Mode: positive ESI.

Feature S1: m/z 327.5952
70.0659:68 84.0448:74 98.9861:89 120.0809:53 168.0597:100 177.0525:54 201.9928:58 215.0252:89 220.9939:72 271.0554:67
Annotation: By mass alone: 120.0809 C8H10N+, 84.0448 C4H6NO+, 70.0659 C4H8N+. Retention 754 s.

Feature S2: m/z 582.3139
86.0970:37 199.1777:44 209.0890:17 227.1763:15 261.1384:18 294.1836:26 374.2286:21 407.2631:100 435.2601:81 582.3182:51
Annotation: By mass alone: 86.0970 C5H12N+. Retention 747 s.

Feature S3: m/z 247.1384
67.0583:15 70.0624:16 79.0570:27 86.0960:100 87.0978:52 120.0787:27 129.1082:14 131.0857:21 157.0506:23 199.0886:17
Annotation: By mass alone: 86.0960 C5H12N+. Retention 753 s.

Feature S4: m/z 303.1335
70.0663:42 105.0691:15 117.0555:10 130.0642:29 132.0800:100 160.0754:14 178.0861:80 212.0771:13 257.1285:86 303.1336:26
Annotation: Likely formula C16H18N2O4 ([M+H]+, ion C16H19N2O4+). Class: Carboxylic acids and derivatives. (p = 0.99). Retention 741 s.
Assigned peaks: m/z 70.0663 C4H8N+; m/z 105.0691 C8H9+ (loss of C8H10N2O4); m/z 117.0555 C5H9O3+ (loss of C11H10N2O); m/z 160.0754 C10H10NO+ (loss of C6H9NO3); m/z 178.0861 C10H12NO2+ (loss of C6H7NO2); m/z 257.1285 C15H17N2O2+ (loss of CH2O2); m/z 303.1336 C16H19N2O4+ precursor
Chance of each structure for C16H18N2O4 [M+H]+: O=C(O)CN1C(=O)C2CCCN2C(=O)C1Cc1ccccc1 (in silico) 0.16; other 0.84

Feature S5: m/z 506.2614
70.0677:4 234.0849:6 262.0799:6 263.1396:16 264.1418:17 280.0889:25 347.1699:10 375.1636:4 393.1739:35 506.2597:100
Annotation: Likely formula C22H37N5O7 ([M+Na]+, ion C22H37N5NaO7+). Another ion of the same compound would help confirm this. (p = 0.74). Retention 741 s.
Assigned peaks: m/z 375.1636 C16H24N4NaO5+ (loss of C6H13NO2); m/z 393.1739 C16H26N4NaO6+ (loss of C6H11NO); m/z 506.2597 C22H37N5NaO7+ precursor

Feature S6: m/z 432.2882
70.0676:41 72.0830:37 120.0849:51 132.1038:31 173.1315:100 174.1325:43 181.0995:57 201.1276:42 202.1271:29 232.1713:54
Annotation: Best ion formula, uncertain: C20H39N4O6+. The selected precursor is its M+1 isotope peak. Retention 750 s.

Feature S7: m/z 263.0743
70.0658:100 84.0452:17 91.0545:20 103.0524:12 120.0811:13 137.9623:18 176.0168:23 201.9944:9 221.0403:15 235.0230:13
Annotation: By mass alone: 91.0545 C7H7+, 84.0452 C4H6NO+, 70.0658 C4H8N+. Retention 742 s.

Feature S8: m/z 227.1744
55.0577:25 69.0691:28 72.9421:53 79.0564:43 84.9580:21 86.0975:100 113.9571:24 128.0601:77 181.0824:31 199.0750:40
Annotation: By mass alone: 86.0975 C5H12N+, 69.0691 C5H9+. Retention 751 s.

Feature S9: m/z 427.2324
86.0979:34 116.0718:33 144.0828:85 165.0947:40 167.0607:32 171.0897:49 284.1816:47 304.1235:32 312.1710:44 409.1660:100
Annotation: By mass alone: 116.0718 C5H10NO2+. Retention 754 s.

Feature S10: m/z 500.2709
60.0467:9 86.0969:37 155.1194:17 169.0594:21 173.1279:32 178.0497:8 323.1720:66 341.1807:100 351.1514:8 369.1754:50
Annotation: By mass alone: 155.1194 C8H15N2O+, 86.0969 C5H12N+. Retention 747 s.

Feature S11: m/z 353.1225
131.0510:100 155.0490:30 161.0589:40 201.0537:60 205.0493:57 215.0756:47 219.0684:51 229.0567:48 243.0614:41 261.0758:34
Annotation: Best ion formula, uncertain: C17H21O8+. Retention 747 s.

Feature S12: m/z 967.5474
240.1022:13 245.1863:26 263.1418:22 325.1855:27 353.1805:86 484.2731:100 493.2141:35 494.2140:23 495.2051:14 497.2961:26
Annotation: Likely formula C22H37N5O7 ([2M+H]+, ion C44H75N10O14+). Another ion of the same compound would help confirm this. (p = 0.76). Retention 742 s.
Assigned peaks: m/z 240.1022 C15H14NO2+; m/z 245.1863 C12H25N2O3+; m/z 263.1418 C17H17N3+•

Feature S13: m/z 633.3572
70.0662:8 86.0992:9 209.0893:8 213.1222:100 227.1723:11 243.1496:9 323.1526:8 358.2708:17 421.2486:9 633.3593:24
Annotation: Likely formula C31H48N6O8 ([M+H]+, ion C31H49N6O8+). A better scan would help confirm this. (p = 0.75). Retention 750 s.
Assigned peaks: m/z 70.0662 C4H8N+; m/z 209.0893 C5H13N4O5+; m/z 213.1222 C8H15N5O2+•; m/z 243.1496 C15H19N2O+; m/z 358.2708 C18H36N3O4+; m/z 633.3593 C31H49N6O8+ precursor
Chance of each structure for C31H48N6O8 [M+H]+: CCC(C)C(NC(=O)C(NC(=O)C1CCCN1C(=O)C1CCC(=O)N1)C(C)C)C(=O)N1CCCC1C(=O)N1CCCC1C(=O)O (in silico) 0.10; CC(C)CC(NC(=O)C(NC(=O)C1CCCN1C(=O)C1CCC(=O)N1)C(C)C)C(=O)N1CCCC1C(=O)N1CCCC1C(=O)O (in silico) 0.03; other 0.87

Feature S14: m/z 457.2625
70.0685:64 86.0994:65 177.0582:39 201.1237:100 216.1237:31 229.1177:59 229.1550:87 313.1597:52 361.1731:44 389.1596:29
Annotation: Likely formula C21H36N4O7 ([M+H]+, ion C21H37N4O7+). A better scan would help confirm this. (p = 0.76). Retention 755 s.
Assigned peaks: m/z 177.0582 C13H7N+•; m/z 201.1237 C9H17N2O3+; m/z 216.1237 C10H18NO4+; m/z 229.1177 C10H17N2O4+; m/z 229.1550 C11H21N2O3+; m/z 361.1731 C14H25N4O7+ (loss of C7H12)

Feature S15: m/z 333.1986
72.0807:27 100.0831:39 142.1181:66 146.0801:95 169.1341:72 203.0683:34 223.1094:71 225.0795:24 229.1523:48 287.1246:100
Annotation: By mass alone: 72.0807 C4H10N+. Retention 754 s.

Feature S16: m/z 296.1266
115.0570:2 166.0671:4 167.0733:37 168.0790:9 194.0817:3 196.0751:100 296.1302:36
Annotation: Best ion formula, uncertain: C18H18NO3+. (p = 0.68). Retention 744 s.
Assigned peaks: m/z 167.0733 C12H9N+•; m/z 196.0751 C13H10NO+ (loss of C5H8O2); m/z 296.1302 C18H18NO3+ precursor

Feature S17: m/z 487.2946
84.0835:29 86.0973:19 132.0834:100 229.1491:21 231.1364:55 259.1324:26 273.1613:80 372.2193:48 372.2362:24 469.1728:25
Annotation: By mass alone: 86.0973 C5H12N+. Retention 755 s.

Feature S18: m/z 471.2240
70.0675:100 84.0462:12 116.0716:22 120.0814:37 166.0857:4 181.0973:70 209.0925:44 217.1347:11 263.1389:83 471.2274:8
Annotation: Likely formula C24H30N4O6 ([M+H]+, ion C24H31N4O6+). Class: Polypeptides. (p = 0.94). Retention 741 s.
Assigned peaks: m/z 116.0716 C5H10NO2+; m/z 120.0814 C8H10N+; m/z 181.0973 C9H13N2O2+; m/z 209.0925 C10H13N2O3+; m/z 217.1347 C13H17N2O+; m/z 263.1389 C14H19N2O3+; m/z 471.2274 C24H31N4O6+ precursor
Chance of each structure: O=C1CCC(C(=O)N2CCCC2C(=O)NC(Cc2ccccc2)C(=O)N2CCCC2C(=O)O)N1 as [M+H]+ (in silico) 0.07; O=C1CCC(C(=O)N2CCCC2C(=O)N2CCCC2C(=O)NC(Cc2ccccc2)C(=O)O)N1 as [M+H]+ (in silico) 0.05; NC(CCC(=O)O)C(=O)N1CCCC1C(=O)NC(Cc1ccccc1)C(=O)N1CCCC1C(=O)O as [M+H-H2O]+ (in silico) 0.03; other 0.85

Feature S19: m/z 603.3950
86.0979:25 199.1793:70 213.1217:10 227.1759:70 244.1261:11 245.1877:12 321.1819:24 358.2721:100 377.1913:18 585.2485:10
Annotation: Not annotated. Retention 753 s.

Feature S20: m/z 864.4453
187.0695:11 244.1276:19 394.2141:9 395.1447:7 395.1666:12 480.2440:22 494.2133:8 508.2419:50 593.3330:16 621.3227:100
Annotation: Best ion formula, uncertain: C39H62N9O13+. (p = 0.52). Retention 745 s.

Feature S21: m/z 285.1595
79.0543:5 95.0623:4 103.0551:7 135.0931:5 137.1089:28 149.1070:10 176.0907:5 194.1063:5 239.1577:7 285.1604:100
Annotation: By mass alone: 103.0551 C8H7+, 79.0543 C6H7+. Retention 748 s.

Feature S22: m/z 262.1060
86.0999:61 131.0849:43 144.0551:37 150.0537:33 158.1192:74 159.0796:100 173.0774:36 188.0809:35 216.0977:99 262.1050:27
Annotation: Unknown. Retention 752 s.

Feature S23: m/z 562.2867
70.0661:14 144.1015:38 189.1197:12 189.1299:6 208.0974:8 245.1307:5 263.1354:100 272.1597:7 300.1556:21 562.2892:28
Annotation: Best ion formula, uncertain: C27H40N5O8+. (p = 0.66). Retention 750 s.
Assigned peaks: m/z 70.0661 C4H8N+; m/z 144.1015 C7H14NO2+; m/z 208.0974 C11H14NO3+; m/z 245.1307 C14H17N2O2+; m/z 263.1354 C9H19N4O5+; m/z 272.1597 C12H22N3O4+; m/z 300.1556 C13H22N3O5+; m/z 562.2892 C27H40N5O8+ precursor
Chance of each structure for C27H39N5O8 [M+H]+: CCC(C)C(NC(=O)CNC(=O)C(N)CCC(=O)O)C(=O)N1CCCC1C(=O)NC(Cc1ccccc1)C(=O)O (in silico) 0.05; CC(C)CC(NC(=O)C(C)NC(=O)C(N)CC(=O)O)C(=O)N1CCCC1C(=O)NC(Cc1ccccc1)C(=O)O (in silico) 0.04; CC(C)CC(NC(=O)C(CC(=O)O)NC(=O)C(C)N)C(=O)N1CCCC1C(=O)NC(Cc1ccccc1)C(=O)O 0.04; other 0.87

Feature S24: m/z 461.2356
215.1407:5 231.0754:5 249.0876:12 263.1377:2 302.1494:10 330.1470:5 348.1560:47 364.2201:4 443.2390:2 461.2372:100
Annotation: Likely formula C21H34N4O6 ([M+Na]+, ion C21H34N4NaO6+). (p = 0.86). Retention 742 s.
Assigned peaks: m/z 231.0754 C10H12N2NaO3+; m/z 364.2201 C17H31N3NaO4+ (loss of C4H3NO2); m/z 461.2372 C21H34N4NaO6+ precursor
Chance of each structure for C21H34N4O6 [M+Na]+: CCC(C)C(NC(=O)C(NC(=O)C1CCCN1C(=O)C1CCC(=O)N1)C(C)C)C(=O)O (in silico) 0.06; CC(C)CC(NC(=O)C(NC(=O)C1CCCN1C(=O)C1CCC(=O)N1)C(C)C)C(=O)O (in silico) 0.05; other 0.89

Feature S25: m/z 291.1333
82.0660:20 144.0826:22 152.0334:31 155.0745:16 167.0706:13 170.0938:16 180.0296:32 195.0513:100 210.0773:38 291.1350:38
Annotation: By mass alone: 82.0660 C5H8N+. Retention 738 s.

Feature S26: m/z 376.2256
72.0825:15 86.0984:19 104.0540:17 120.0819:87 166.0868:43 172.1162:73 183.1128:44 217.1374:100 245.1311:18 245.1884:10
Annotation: Best ion formula, uncertain: C17H34N3O4S+. (p = 0.51). Retention 748 s.
Assigned peaks: m/z 104.0540 C4H10NS+; m/z 120.0819 C8H10N+; m/z 166.0868 C9H12NO2+; m/z 172.1162 C9H18NS+; m/z 183.1128 C9H15N2O2+ (loss of C8H19NO2S); m/z 217.1374 C10H21N2OS+ (loss of C7H13NO3); m/z 245.1311 C11H21N2O2S+ (loss of C6H13NO2); m/z 245.1884 C12H25N2O3+ (loss of C5H9NOS)
Chance of each structure for C17H33N3O4S [M+H]+: Met-Leu-Leu, CSCCC(N)C(=O)NC(CC(C)C)C(=O)NC(CC(C)C)C(=O)O 0.08; Met-Ile-Leu, CCC(C)C(NC(=O)C(N)CCSC)C(=O)NC(CC(C)C)C(=O)O 0.06; other 0.86

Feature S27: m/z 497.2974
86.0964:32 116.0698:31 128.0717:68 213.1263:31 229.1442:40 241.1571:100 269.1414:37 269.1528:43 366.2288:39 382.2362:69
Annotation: By mass alone: 128.0717 C6H10NO2+, 86.0964 C5H12N+. Retention 755 s.

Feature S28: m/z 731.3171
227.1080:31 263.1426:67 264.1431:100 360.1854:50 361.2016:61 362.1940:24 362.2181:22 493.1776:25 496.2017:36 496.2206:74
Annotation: Formula candidates: C40H47N2O11+ (93% of fragment height). Retention 745 s.

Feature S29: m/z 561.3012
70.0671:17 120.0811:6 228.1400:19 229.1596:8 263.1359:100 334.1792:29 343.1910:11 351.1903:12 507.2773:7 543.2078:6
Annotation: By mass alone: 120.0811 C8H10N+. Retention 746 s.

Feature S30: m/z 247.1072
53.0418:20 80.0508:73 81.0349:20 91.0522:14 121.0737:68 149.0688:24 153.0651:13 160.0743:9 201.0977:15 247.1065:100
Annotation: Likely formula C13H14N2O3 ([M+H]+, ion C13H15N2O3+). Retention 746 s.

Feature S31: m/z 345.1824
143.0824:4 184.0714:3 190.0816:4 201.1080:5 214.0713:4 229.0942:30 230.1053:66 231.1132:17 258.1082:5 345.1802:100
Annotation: Likely formula C19H24N2O4 ([M+H]+, ion C19H25N2O4+). A better scan would help confirm this. (p = 0.70). Retention 738 s.
Assigned peaks: m/z 143.0824 C6H11N2O2+; m/z 230.1053 C13H14N2O2+•; m/z 231.1132 C13H15N2O2+ (loss of C6H10O2); m/z 345.1802 C19H25N2O4+ precursor

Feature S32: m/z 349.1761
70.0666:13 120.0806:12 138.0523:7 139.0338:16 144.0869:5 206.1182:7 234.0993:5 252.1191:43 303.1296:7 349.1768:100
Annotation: Composition C18H25N2O5+; not identified further. Another ion of the same compound would help confirm this. Retention 739 s.

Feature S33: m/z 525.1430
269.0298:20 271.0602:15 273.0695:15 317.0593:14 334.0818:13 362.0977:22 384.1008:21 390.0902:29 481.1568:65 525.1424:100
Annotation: Losses from the precursor: CO2 to 481.1568. Retention 739 s.

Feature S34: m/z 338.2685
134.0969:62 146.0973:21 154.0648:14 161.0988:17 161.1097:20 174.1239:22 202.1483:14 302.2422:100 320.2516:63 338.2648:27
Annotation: Best ion formula, uncertain: C20H36NO3+. Some main peaks are unassigned, so the spectrum may be mixed. Retention 744 s.

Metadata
Source given for the study: vinegar
Mass spectrometer: Agilent 5977B,  TripleTOF5600
This injection: material: commercial vinegar
Dataset: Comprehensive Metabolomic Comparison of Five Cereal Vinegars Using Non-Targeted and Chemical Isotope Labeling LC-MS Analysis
